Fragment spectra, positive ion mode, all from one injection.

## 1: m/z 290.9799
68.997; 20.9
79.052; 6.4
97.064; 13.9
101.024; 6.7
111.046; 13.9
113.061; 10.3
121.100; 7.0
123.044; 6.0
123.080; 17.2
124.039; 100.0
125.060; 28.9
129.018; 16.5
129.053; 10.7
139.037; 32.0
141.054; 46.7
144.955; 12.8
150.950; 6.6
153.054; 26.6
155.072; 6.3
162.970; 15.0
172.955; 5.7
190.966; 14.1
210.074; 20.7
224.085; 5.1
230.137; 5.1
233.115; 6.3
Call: Low-mass fragments fit 129.018 C5H5O4+, 101.024 C4H5O3+. Retention time: 0.4 min.

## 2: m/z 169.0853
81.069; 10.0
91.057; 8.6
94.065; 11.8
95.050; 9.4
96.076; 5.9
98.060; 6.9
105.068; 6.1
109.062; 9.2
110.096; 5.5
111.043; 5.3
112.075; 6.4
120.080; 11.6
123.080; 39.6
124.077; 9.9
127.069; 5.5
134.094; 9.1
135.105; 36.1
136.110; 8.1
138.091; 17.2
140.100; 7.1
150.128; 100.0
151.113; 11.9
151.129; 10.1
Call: Low-mass fragments fit 120.080 C8H10N+, 98.060 C5H8NO+, 94.065 C6H8N+, 81.069 C6H9+. Retention time: 2.6 min.

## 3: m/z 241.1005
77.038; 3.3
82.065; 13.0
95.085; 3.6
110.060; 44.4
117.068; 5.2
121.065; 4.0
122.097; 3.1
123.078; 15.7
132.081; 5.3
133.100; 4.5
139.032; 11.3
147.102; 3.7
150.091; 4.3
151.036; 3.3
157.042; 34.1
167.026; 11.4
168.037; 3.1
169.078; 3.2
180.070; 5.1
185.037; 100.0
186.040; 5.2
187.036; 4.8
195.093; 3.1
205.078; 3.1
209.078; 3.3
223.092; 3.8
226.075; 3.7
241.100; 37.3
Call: C11H17N2O2S+; most likely C11H16N2O2S as [M+H]+. No structure assigned. Retention time: 2.7 min.
Assigned peaks: 241.100 = C11H17N2O2S+ (precursor); 185.037 = C7H9N2O2S+; 157.042 = C6H9N2OS+; 150.091 = C9H12NO+; 139.032 = C6H7N2S+; 132.081 = C9H10N+; 121.065 = C8H9O+; 110.060 = C6H8NO+; 82.065 = C5H8N+

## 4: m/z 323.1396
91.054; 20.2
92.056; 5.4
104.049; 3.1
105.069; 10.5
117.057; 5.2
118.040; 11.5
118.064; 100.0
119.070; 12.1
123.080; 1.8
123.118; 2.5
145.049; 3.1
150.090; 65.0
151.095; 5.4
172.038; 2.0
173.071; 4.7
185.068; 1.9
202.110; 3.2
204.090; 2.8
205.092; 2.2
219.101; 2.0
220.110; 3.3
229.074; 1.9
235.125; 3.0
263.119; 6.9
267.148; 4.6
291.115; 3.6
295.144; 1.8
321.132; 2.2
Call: Low-mass fragments fit 118.064 C8H8N+, 105.069 C8H9+, 91.054 C7H7+. Commonly read as 91.054 (benzyl or tropylium), though other structures fit. Retention time: 2.9 min.

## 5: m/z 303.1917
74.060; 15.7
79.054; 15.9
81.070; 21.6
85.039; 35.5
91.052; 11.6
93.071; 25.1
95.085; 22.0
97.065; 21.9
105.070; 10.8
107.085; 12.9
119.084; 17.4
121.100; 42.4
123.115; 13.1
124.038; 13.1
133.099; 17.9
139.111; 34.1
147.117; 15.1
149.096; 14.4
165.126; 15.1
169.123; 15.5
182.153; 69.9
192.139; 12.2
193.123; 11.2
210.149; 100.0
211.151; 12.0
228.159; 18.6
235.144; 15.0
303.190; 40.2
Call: Neutral losses: C2H5NO2 to 228.159. Low-mass fragments fit 149.096 C10H13O+, 121.100 C9H13+, 107.085 C8H11+, 105.070 C8H9+, 97.065 C6H9O+, 95.085 C7H11+, 85.039 C3H5N2O+, 81.070 C6H9+, 79.054 C6H7+, 74.060 C3H8NO+. Retention time: 3.0 min.

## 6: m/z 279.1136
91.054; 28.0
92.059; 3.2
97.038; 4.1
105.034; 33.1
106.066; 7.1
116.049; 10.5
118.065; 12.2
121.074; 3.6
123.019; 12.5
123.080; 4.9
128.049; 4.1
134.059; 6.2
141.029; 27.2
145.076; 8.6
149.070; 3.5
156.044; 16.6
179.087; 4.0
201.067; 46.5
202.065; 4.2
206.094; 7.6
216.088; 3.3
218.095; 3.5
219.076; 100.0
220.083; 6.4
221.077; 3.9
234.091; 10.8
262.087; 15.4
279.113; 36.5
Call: Neutral losses: NH3 to 262.087, CH3NO to 234.091, C6H6 to 201.067. Candidate ion formulas, none certain: C14H16FN2O3+ (score 0.63, explains 90%). If right, neutral C14H15FN2O3, [M+H]+. Under C14H16FN2O3+: fragments: 262.087 C14H13FNO3+, 234.091 C13H13FNO2+, 219.076 C11H11N2O3+, 202.065 C12H9FNO+, 201.067 C8H10FN2O3+, 179.087 C11H12FO+, 141.029 C5H5N2O3+, 134.059 C8H8NO+, 116.049 C8H6N+, 97.038 C4H5N2O+. Retention time: 3.1 min.

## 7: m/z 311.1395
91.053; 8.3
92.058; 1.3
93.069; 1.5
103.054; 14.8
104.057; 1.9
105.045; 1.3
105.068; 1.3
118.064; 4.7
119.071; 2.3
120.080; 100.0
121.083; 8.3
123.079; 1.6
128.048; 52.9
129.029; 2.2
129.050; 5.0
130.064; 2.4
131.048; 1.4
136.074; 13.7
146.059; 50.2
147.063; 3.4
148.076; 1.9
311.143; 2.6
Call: C18H19N2O3+; most likely C18H18N2O3 as [M+H]+. No structure assigned. Class: Carboxylic acids and derivatives. Retention time: 3.5 min.
Assigned peaks: 146.059 = C9H8NO+; 136.074 = C8H10NO+; 128.048 = C9H6N+; 120.080 = C8H10N+; 103.054 = C8H7+; 91.053 = C7H7+

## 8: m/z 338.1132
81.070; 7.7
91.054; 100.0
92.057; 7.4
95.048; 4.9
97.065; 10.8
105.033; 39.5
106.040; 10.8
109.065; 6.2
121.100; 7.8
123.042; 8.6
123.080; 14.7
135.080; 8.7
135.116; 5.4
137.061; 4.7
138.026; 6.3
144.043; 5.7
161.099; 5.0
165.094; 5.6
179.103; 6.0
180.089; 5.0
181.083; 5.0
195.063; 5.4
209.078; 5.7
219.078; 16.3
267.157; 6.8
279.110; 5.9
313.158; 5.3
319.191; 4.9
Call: Ion formula probably C18H16N3O4+. Retention time: 3.5 min.
Assigned peaks: 219.078 = C14H9N3+•; 135.080 = C9H11O+; 109.065 = C7H9O+; 105.033 = C7H5O+; 97.065 = C6H9O+; 91.054 = C7H7+; 81.070 = C6H9+

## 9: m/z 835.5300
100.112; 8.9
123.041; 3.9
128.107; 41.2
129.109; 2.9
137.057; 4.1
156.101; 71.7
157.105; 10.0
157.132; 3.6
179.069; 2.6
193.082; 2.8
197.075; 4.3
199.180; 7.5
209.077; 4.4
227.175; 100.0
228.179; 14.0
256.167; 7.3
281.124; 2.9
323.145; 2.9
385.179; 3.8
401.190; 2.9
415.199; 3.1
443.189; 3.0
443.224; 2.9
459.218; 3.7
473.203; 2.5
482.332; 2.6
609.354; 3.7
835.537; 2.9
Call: Low-mass fragments fit 156.101 C8H14NO2+, 128.107 C7H14NO+, 100.112 C6H14N+. Retention time: 3.7 min.

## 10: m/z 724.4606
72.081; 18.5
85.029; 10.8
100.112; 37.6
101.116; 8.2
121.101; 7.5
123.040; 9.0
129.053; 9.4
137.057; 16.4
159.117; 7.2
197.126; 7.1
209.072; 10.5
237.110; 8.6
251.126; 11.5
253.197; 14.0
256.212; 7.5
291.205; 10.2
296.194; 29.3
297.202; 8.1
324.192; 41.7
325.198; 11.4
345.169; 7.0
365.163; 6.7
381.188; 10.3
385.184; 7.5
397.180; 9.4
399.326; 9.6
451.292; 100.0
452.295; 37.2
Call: Low-mass fragments fit 159.117 C12H15+, 121.101 C9H13+, 100.112 C6H14N+, 72.081 C4H10N+. Retention time: 3.9 min.

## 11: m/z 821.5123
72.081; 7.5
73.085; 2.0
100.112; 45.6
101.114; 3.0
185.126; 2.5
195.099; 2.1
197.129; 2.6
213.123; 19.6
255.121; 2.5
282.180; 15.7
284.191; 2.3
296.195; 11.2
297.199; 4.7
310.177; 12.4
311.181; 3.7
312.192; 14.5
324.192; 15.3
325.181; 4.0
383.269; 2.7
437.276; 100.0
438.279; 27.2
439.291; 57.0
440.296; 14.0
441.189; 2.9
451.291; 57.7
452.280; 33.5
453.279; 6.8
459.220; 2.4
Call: Low-mass fragments fit 100.112 C6H14N+, 72.081 C4H10N+. Retention time: 3.9 min.

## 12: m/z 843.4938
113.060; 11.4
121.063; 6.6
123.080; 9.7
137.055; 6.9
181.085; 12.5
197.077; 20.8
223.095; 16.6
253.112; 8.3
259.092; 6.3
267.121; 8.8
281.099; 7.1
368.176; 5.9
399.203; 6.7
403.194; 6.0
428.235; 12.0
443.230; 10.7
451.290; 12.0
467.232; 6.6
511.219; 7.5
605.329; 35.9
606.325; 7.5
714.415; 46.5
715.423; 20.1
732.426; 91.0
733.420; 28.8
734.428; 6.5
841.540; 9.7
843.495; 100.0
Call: Low-mass fragments fit 113.060 C6H9O2+. Retention time: 4.0 min.

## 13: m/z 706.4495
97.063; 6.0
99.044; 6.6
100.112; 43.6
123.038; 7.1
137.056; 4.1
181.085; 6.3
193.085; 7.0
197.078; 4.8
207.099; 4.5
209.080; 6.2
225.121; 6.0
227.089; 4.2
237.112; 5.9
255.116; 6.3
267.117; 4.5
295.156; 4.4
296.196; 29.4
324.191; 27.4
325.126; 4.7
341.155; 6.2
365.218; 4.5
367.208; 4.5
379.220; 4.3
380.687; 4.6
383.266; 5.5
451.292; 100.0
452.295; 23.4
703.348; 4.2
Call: Ion formula probably C35H60N7O8+. Retention time: 4.1 min.
Structure candidates for C35H59N7O8 [M+H]+, most likely first: Monamycin-E, CCC(C)C1N=C(O)C2CC(C)CN2C(=O)C(CC(C)C)N(C)C(=O)C2CC(O)CNN2C(=O)C2CCCNN2C(=O)C(C(C)CC)OC1=O: 0.10; other: 0.90
Assigned peaks: 379.220 = C20H31N2O5+; 341.155 = C13H21N6O5+; 325.126 = C16H21O7+; 296.196 = C15H26N3O3+; 255.116 = C20H15+; 207.099 = C8H11N6O+; 197.078 = C6H9N6O2+; 193.085 = C11H13O3+; 181.085 = C10H13O3+; 100.112 = C6H14N+; 99.044 = C5H7O2+

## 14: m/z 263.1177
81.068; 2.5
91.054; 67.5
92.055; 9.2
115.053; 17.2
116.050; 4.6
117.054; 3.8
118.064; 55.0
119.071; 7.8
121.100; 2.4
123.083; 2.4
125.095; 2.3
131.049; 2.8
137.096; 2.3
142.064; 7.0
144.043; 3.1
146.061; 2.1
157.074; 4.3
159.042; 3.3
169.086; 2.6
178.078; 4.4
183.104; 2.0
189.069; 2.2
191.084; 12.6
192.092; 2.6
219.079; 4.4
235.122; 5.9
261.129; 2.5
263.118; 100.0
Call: C17H15N2O+; most likely C17H14N2O as [M+H]+. No structure assigned. Retention time: 4.3 min.
Assigned peaks: 263.118 = C17H15N2O+ (precursor); 235.122 = C16H15N2+; 219.079 = C16H11O+; 191.084 = C15H11+; 144.043 = C9H6NO+; 142.064 = C10H8N+; 131.049 = C9H7O+; 118.064 = C8H8N+; 115.053 = C9H7+; 91.054 = C7H7+

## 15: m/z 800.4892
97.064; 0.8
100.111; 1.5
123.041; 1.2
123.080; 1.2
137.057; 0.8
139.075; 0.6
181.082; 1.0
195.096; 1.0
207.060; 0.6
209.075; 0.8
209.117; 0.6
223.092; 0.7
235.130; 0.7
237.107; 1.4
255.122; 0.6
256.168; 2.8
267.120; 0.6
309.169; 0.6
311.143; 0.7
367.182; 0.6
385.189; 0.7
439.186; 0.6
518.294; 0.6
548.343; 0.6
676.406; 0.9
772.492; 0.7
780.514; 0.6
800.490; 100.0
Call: Neutral losses: CO to 772.492. Low-mass fragments fit 139.075 C8H11O2+, 100.111 C6H14N+. Retention time: 4.6 min.

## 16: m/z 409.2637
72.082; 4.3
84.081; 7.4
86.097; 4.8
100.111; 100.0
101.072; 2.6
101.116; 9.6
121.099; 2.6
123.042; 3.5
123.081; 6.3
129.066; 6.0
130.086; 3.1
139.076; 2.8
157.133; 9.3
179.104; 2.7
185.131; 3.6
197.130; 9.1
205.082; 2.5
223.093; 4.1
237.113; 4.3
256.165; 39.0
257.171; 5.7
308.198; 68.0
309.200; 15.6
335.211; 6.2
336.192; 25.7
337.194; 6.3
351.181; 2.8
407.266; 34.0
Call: Low-mass fragments fit 129.066 C5H9N2O2+, 100.111 C6H14N+, 84.081 C5H10N+. Retention time: 4.7 min.

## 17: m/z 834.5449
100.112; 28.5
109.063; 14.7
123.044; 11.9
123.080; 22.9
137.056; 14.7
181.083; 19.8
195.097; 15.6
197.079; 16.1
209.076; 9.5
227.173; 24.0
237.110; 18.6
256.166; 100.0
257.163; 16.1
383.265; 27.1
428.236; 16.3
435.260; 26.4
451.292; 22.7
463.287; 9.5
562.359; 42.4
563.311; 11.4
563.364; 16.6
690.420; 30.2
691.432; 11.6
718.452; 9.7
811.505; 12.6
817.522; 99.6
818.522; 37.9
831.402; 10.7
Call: Low-mass fragments fit 100.112 C6H14N+. Retention time: 4.7 min.

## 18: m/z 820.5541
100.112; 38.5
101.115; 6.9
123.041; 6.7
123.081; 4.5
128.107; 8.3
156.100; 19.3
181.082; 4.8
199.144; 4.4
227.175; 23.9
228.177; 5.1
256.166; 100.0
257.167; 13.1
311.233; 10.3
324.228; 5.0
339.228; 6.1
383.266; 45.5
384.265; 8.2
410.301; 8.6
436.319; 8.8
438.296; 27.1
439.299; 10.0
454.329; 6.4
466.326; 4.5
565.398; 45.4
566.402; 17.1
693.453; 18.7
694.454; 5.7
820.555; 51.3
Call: Low-mass fragments fit 128.107 C7H14NO+, 100.112 C6H14N+. Retention time: 5.1 min.

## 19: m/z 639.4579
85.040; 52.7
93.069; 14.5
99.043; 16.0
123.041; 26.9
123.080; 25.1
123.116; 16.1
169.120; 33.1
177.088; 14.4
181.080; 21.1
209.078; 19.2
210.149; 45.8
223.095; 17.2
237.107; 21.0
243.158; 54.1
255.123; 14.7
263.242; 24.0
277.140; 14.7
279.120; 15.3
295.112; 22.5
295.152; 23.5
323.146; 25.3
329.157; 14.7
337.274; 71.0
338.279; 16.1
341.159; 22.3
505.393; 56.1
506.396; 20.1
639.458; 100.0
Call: Low-mass fragments fit 93.069 C7H9+, 85.040 C3H5N2O+. Retention time: 5.3 min.

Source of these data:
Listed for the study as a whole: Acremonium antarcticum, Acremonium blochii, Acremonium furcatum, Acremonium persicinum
Mass spectrometer: impact HD
Preparation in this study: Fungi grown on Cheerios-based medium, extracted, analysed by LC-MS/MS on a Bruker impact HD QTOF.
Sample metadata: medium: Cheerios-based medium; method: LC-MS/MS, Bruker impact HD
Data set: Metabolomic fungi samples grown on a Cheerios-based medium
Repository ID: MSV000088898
